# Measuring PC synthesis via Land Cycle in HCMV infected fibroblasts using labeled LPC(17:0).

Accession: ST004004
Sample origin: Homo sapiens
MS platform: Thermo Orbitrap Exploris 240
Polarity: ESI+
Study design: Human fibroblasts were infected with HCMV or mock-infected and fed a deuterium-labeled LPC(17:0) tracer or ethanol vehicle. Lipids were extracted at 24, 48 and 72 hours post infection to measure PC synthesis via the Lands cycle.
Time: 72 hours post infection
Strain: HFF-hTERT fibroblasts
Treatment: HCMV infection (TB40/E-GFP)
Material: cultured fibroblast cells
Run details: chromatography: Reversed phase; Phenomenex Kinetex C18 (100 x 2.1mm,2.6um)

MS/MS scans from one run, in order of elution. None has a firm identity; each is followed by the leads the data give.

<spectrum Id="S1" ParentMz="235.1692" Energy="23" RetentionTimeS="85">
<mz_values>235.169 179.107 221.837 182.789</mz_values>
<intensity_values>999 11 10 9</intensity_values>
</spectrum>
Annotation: Composition C15H23O2+; not identified further. A better scan would help confirm this.

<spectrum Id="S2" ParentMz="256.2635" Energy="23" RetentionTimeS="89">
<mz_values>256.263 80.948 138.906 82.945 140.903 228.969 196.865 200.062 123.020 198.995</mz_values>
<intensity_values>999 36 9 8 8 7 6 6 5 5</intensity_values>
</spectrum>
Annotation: Tentative composition C16H34NO+. Another ion of the same compound would help confirm this.

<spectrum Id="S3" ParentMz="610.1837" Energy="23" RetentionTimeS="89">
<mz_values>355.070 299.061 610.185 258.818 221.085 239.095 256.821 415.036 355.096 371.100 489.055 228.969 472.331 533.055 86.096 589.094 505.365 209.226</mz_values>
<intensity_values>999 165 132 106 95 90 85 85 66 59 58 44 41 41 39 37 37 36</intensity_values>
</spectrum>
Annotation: Likely siloxane background ion.

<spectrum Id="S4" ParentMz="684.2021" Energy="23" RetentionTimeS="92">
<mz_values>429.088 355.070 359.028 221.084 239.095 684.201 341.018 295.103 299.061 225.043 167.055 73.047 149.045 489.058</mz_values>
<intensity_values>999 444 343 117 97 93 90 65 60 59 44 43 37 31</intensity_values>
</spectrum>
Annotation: Likely siloxane background ion.

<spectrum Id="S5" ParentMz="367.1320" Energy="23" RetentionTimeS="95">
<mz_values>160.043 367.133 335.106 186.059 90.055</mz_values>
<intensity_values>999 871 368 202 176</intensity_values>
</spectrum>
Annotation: Tentatively COC(=O)C(NC(=O)Cc1ccccc1)C1NC(C(=O)O)C(C)(C)S1 (C17H22N2O5S, [M+H]+). A better scan would help confirm this.
Possible structures for C17H22N2O5S [M+H]+ (probability): COC(=O)C(NC(=O)Cc1ccccc1)C1NC(C(=O)O)C(C)(C)S1 (0.70); something else (0.30)
Annotated peaks: 367.133 = C17H23N2O5S+ (precursor); 335.106 = C16H19N2O4S+ (CH4O lost); 186.059 = C8H12NO2S+ (C9H11NO3 lost); 160.043 = C6H10NO2S+; 90.055 = C3H8NO2+

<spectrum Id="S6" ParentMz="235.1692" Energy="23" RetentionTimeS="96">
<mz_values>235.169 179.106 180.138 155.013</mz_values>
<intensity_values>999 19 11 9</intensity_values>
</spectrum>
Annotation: Tentative composition C15H23O2+.

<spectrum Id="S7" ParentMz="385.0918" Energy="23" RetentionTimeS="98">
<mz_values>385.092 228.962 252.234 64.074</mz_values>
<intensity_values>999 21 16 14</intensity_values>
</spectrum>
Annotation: Tentative composition C20H17O8+. A better scan would help confirm this.

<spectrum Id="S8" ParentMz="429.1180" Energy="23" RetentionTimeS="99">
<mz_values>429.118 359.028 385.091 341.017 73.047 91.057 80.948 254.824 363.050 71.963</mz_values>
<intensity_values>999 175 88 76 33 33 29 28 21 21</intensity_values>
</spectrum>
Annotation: Likely siloxane background ion.

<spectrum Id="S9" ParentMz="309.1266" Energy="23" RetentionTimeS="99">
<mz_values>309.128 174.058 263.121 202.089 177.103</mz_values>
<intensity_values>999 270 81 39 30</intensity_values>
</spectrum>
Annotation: [M+H]+ of C15H20N2O3S, probably benzylpenilloic acid, CC1(C)SC(CNC(=O)Cc2ccccc2)NC1C(=O)O. Likely class: Carboxylic acids and derivatives.
Possible structures for C15H20N2O3S [M+H]+ (probability): benzylpenilloic acid, CC1(C)SC(CNC(=O)Cc2ccccc2)NC1C(=O)O (0.77); something else (0.23)
Annotated peaks: 309.128 = C15H21N2O3S+ (precursor); 263.121 = C14H19N2OS+ (CH2O2 lost); 202.089 = C9H16NO2S+ (C6H5NO lost); 177.103 = C10H13N2O+ (C5H8O2S lost); 174.058 = C7H12NO2S+ (*CC1NC(C(=O)O)C(C)(C)S1)

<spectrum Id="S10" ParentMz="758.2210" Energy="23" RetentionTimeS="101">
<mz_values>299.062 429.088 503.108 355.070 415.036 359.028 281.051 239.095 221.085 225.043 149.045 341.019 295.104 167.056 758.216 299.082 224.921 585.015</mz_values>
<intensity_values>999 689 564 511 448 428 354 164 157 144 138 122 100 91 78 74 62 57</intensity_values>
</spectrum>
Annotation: Not annotated.

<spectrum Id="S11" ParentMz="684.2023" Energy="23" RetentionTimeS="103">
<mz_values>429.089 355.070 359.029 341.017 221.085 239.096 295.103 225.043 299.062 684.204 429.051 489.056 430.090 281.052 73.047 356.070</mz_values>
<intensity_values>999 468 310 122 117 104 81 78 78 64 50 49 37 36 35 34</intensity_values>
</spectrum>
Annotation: Likely siloxane background ion.

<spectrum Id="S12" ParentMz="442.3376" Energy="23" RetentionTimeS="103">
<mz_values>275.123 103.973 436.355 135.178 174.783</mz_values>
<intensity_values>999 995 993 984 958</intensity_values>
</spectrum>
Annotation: Tentative composition C21H48NO8+. A better scan would help confirm this.

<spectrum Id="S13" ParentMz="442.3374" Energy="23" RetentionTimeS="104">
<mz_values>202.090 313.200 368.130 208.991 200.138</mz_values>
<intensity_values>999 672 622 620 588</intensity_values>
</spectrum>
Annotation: Tentative composition C21H48NO8+. Another ion of the same compound would help confirm this. Some main peaks are unassigned, so the spectrum may be mixed.

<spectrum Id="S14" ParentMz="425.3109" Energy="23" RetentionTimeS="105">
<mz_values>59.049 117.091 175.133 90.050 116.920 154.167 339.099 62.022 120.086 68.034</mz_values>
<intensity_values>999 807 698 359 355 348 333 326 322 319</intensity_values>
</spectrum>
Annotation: [M+H]+ of C21H44O8, probably PPG (7), CC(O)COC(C)COC(C)COC(C)COC(C)COC(C)COC(C)CO. Likely class: Organooxygen compounds.
Possible structures for C21H44O8 [M+H]+ (probability): PPG (7), CC(O)COC(C)COC(C)COC(C)COC(C)COC(C)COC(C)CO (0.84); something else (0.16)
Annotated peaks: 175.133 = C9H19O3+; 117.091 = C6H13O2+; 59.049 = C3H7O+

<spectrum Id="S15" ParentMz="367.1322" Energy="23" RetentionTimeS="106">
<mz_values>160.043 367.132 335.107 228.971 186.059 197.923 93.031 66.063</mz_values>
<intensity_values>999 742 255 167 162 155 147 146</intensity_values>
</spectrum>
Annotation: Tentatively COC(=O)C(NC(=O)Cc1ccccc1)C1NC(C(=O)O)C(C)(C)S1 (C17H22N2O5S, [M+H]+). A better scan would help confirm this. The spectrum may be mixed.
Possible structures for C17H22N2O5S [M+H]+ (probability): COC(=O)C(NC(=O)Cc1ccccc1)C1NC(C(=O)O)C(C)(C)S1 (0.70); something else (0.30)
Annotated peaks: 367.132 = C17H23N2O5S+ (precursor); 335.107 = C16H19N2O4S+ (CH4O lost); 186.059 = C8H12NO2S+ (C9H11NO3 lost); 160.043 = C6H10NO2S+

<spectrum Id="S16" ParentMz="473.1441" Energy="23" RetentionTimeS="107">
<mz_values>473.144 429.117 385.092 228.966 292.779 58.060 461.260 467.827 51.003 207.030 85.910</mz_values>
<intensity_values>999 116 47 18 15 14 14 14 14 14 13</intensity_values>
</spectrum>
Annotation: Tentatively O=C1OCCOCCOC(=O)c2cccc(c2)C(=O)OCCOCCOC(=O)c2cccc1c2 or a related isomer (C24H24O10, [M+H]+). A better scan would help confirm this.
Possible structures for C24H24O10 [M+H]+ (probability): O=C1OCCOCCOC(=O)c2ccc(cc2)C(=O)OCCOCCOC(=O)c2ccc1cc2 (0.29); O=C1OCCOCCOC(=O)c2cccc(c2)C(=O)OCCOCCOC(=O)c2cccc1c2 (0.21); O=C1OCCOCCOC(=O)c2ccccc2C(=O)OCCOCCOC(=O)c2ccccc21 (0.04); something else (0.46)
Annotated peaks: 473.144 = C24H25O10+ (precursor); 429.117 = C22H21O9+ (C2H4O lost); 385.092 = C20H17O8+ (C4H8O2 lost)

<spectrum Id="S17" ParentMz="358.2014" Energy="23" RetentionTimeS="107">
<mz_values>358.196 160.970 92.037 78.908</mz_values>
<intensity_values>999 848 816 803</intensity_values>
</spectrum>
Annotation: Tentative composition C21H28NO4+. A better scan would help confirm this.

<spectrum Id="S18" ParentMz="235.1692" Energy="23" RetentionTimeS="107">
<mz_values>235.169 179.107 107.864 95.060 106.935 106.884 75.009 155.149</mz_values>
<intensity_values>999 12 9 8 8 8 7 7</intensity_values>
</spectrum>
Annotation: Composition C15H23O2+; not identified further. A better scan would help confirm this.

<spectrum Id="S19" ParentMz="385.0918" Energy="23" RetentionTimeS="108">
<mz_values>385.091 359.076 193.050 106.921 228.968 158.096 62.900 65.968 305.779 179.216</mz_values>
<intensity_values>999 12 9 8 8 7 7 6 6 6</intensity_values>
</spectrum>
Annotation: Tentative composition C20H17O8+. A better scan would help confirm this.

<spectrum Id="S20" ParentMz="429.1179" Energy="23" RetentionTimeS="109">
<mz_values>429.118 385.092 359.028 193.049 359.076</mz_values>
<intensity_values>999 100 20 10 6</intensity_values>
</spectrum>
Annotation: Likely siloxane background ion. A better scan would help confirm this.

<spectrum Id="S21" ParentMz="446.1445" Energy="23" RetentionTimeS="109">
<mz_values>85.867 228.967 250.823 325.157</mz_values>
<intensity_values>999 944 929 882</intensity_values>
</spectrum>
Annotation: Tentative composition C22H24NO9+. Another ion of the same compound would help confirm this. Some main peaks are unassigned, so the spectrum may be mixed.

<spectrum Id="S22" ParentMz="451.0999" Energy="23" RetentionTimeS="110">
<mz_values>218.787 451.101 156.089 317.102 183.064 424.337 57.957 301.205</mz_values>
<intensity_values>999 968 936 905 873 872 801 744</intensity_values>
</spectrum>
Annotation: Tentative composition C22H20NaO9+. Another ion of the same compound would help confirm this.

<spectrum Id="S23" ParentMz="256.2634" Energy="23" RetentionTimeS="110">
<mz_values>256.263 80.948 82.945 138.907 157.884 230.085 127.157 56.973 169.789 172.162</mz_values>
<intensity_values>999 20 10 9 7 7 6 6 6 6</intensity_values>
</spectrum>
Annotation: Tentative composition C16H34NO+. A better scan would help confirm this.

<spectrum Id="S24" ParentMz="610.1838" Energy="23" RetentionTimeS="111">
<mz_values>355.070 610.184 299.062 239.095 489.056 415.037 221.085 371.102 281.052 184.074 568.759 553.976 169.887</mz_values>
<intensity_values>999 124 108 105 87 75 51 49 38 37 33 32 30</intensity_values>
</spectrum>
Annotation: Likely siloxane background ion.

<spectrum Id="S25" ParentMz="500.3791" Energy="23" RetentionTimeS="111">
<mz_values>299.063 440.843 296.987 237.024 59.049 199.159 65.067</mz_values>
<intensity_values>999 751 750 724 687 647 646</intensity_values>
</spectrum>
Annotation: Composition C24H54NO9+; not identified further. A better scan would help confirm this. Some main peaks are unassigned, so the spectrum may be mixed.
